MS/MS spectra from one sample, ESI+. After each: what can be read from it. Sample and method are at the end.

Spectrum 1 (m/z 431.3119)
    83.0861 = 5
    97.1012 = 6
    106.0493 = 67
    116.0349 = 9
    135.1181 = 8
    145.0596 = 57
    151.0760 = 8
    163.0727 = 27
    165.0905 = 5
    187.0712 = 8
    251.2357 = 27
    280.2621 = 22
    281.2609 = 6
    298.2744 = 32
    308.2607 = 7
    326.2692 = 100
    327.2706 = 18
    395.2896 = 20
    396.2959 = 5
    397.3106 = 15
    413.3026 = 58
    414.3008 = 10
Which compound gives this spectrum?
Likely formula C22H42N2O6 ([M+H]+, ion C22H43N2O6+). RT = 4.3 min

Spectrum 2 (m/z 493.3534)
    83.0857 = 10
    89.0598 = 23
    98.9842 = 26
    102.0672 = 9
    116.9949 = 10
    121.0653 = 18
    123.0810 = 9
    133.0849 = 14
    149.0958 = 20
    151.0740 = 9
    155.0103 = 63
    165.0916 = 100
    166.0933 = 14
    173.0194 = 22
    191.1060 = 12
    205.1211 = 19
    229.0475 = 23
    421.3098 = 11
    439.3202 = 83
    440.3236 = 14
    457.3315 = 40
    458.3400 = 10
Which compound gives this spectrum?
Likely formula C29H48O6 ([M+H]+, ion C29H49O6+). Likely class: Prenol lipids. Confidence 0.85. RT = 4.2 min

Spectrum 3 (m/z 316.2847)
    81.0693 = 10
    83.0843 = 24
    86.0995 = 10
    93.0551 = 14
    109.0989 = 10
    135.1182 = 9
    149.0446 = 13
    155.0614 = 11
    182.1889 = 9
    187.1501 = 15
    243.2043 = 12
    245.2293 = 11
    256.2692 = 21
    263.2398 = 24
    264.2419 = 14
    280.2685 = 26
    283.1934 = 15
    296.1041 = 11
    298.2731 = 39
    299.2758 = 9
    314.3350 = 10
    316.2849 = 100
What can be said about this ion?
Ion formula probably C18H38NO3+. Some main peaks are unassigned, so the spectrum may be mixed. RT = 4.3 min

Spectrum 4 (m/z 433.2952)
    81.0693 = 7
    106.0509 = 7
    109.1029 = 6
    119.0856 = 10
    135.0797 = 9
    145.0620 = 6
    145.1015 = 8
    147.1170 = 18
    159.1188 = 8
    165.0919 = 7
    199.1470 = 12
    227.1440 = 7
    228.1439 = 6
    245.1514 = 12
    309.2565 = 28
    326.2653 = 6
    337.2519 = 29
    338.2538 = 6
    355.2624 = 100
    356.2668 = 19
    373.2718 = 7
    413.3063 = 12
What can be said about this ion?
Ion formula probably C26H41O5+. Confidence 0.69. RT = 4.4 min.
Structure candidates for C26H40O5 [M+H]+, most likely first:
  CC(=O)OC1CCC2(C)C(CCC3C2CC(=O)C2(C)C(C(C)CCC(=O)O)CCC32)C1, p=0.40
  none of these, p=0.60

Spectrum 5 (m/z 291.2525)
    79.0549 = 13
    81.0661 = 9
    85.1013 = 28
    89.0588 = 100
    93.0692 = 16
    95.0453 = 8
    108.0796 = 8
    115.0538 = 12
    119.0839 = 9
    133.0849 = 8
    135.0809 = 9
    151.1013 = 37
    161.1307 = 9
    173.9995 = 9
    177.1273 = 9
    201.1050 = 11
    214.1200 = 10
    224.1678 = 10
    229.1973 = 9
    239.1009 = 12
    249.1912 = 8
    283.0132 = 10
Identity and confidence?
Likely formula C16H34O4 ([M+H]+, ion C16H35O4+). Likely class: Organooxygen compounds. Confidence 0.87. RT = 4.2 min.
Structure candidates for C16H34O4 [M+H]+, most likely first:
  2-[2-(2-decoxyethoxy)ethoxy]ethanol, CCCCCCCCCCOCCOCCOCCO, p=0.39
  none of these, p=0.61

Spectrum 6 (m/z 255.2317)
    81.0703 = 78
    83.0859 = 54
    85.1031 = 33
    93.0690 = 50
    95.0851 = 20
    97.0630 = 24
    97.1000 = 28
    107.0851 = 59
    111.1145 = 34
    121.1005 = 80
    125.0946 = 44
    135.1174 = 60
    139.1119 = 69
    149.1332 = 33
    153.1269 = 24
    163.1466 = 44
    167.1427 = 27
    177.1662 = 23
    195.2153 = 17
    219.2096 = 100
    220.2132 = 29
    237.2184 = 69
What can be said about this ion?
Composition C16H31O2+; not identified further. RT = 4.3 min

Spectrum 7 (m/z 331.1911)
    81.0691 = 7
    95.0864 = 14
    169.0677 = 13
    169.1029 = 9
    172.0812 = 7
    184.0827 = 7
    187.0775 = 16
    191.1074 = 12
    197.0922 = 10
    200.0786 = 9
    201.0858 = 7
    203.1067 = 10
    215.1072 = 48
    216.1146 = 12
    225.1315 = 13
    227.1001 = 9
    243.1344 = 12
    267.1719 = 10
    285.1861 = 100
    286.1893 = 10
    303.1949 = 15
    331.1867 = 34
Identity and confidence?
[M+H]+ of C20H26O4; best candidate, uncertain: Carnosol, CC(C)c1cc2c(c(O)c1O)C13CCCC(C)(C)C1CC2OC3=O. RT = 4.2 min

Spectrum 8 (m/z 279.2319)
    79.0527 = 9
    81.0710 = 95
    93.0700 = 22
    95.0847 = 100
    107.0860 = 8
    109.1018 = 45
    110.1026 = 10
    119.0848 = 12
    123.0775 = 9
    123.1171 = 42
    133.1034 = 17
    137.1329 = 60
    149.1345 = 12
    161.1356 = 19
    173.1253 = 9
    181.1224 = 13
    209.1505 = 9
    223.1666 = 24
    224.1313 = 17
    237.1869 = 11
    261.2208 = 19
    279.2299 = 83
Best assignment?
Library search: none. Formula: undetermined. Mass differences fit H2O to 261.2208. Small ions: 137.1329 C10H17+, 123.1171 C9H15+, 93.0700 C7H9+. RT = 4.4 min

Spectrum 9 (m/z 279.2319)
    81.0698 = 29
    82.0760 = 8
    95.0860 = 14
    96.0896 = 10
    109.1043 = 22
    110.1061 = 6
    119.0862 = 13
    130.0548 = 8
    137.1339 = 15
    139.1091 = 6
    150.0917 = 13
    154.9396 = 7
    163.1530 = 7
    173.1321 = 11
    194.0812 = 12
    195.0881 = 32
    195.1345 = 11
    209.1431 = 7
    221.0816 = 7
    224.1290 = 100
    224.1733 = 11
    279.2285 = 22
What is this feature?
Composition C18H31O2+; not identified further. Some main peaks are unassigned, so the spectrum may be mixed. RT = 4.4 min

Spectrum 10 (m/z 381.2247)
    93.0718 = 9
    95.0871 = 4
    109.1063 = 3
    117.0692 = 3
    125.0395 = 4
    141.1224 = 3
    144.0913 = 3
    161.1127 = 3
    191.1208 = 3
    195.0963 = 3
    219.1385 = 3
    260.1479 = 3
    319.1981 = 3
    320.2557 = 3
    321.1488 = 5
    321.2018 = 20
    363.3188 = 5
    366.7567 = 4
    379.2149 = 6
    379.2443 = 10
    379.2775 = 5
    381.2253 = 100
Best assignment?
Composition C19H34NaO6+; not identified further. A better scan would help confirm this. RT = 4.4 min

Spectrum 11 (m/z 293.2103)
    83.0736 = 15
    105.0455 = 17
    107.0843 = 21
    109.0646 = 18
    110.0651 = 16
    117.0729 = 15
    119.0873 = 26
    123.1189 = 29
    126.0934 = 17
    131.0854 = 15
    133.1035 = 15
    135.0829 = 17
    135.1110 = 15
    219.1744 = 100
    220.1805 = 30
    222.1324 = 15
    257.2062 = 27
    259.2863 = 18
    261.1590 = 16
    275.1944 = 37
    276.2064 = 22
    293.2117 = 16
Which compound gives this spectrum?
Ion formula probably C18H29O3+. Some main peaks are unassigned, so the spectrum may be mixed. RT = 4.3 min

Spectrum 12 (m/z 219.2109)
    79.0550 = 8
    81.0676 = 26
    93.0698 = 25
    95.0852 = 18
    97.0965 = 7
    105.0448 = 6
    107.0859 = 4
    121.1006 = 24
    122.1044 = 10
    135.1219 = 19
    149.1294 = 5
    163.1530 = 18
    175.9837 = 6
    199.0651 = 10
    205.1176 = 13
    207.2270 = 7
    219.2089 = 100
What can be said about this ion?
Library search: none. Formula: undetermined. Small ions: 121.1006 C9H13+, 95.0852 C7H11+, 93.0698 C7H9+. RT = 4.3 min

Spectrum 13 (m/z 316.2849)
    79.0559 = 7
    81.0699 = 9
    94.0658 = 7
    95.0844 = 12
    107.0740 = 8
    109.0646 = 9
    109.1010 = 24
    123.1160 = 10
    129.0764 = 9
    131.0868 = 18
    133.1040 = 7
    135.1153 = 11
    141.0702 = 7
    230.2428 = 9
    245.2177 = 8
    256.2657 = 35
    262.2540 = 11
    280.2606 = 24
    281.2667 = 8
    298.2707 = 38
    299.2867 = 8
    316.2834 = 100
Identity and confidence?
Ion formula probably C18H38NO3+. A better scan would help confirm this. RT = 4.3 min

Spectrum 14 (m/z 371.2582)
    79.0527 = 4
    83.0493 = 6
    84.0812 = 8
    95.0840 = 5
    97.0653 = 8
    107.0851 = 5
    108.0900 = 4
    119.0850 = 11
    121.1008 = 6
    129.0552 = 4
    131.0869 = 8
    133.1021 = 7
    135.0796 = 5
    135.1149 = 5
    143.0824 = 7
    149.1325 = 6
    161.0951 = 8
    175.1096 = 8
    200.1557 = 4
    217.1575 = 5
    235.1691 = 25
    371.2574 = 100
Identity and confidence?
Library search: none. Formula: undetermined. Small ions: 119.0850 C9H11+, 97.0653 C6H9O+, 84.0812 C5H10N+. Possible markers: 84.0812 (lysine or pipecolate immonium). RT = 4.4 min

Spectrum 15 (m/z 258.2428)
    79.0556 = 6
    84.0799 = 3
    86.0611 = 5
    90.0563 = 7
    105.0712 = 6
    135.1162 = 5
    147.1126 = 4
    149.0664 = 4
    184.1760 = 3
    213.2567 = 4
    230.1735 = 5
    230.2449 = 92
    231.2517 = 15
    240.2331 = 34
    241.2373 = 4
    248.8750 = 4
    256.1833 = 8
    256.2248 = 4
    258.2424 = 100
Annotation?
Ion formula probably C15H32NO2+. A better scan would help confirm this. RT = 4.4 min

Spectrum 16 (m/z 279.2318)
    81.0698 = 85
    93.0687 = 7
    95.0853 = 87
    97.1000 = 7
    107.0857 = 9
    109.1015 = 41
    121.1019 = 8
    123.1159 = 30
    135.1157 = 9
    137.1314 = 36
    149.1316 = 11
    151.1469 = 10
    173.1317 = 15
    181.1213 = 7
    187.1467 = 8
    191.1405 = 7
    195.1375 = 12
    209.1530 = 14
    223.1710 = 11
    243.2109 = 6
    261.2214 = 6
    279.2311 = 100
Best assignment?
Composition C18H31O2+; not identified further. Likely class: Fatty Acyls. A better scan would help confirm this. Confidence 0.98. RT = 4.4 min

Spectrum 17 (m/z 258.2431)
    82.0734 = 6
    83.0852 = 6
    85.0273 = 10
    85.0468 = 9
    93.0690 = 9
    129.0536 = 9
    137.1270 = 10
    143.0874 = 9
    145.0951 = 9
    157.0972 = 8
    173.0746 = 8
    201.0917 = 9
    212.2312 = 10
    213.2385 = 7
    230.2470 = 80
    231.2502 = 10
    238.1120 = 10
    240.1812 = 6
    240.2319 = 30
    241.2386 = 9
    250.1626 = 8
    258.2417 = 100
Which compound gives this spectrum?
Ion formula probably C15H32NO2+. RT = 4.4 min

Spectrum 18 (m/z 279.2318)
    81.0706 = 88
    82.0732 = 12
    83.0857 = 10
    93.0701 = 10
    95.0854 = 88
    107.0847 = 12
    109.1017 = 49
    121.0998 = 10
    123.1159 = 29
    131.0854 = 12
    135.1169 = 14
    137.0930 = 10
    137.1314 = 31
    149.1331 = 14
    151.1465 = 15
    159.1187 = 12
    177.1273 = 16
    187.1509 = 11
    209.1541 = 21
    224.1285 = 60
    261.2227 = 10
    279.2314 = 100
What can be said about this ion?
Probably FA 18:3, C18H30O2, as [M+H]+. Confidence 0.80. RT = 4.4 min

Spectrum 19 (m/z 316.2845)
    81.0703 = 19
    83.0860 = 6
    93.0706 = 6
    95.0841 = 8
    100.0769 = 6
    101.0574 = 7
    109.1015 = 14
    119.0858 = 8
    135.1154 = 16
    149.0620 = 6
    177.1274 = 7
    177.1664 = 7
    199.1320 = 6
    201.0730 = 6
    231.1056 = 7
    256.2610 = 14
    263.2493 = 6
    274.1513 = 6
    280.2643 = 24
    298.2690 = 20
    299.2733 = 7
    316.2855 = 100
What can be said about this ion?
Composition C18H38NO3+; not identified further. RT = 4.3 min

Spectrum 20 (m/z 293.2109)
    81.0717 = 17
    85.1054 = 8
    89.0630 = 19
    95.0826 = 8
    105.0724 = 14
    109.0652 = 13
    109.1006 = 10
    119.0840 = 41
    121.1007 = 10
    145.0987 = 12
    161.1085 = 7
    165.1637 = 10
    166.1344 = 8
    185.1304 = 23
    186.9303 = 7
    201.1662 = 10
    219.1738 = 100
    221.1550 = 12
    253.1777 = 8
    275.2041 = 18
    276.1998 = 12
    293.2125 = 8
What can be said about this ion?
Composition C18H29O3+; not identified further. RT = 4.2 min

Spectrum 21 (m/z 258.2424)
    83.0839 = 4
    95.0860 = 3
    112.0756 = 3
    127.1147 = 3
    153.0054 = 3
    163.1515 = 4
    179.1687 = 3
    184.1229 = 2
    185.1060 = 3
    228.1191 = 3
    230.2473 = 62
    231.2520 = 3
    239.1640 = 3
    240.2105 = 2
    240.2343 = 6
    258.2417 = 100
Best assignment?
Ion formula probably C15H32NO2+. A better scan would help confirm this. Confidence 0.75. RT = 4.4 min

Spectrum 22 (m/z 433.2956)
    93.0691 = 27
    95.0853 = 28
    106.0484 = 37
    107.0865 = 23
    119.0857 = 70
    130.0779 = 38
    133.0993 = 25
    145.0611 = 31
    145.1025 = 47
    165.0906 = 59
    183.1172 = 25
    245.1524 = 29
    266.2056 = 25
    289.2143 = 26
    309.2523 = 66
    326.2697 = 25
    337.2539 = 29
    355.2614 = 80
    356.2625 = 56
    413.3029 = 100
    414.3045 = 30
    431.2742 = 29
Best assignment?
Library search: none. Formula: undetermined. Small ions: 145.0611 C5H9N2O3+, 119.0857 C9H11+, 95.0853 C7H11+. RT = 4.4 min

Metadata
Organism: Homo sapiens
Instrument: maXis
Preparation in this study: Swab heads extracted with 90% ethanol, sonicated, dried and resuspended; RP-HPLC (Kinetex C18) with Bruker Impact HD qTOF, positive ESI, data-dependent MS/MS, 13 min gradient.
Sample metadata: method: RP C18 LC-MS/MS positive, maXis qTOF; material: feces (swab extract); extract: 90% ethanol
Data set: AMG 500 antibiotics 09222016
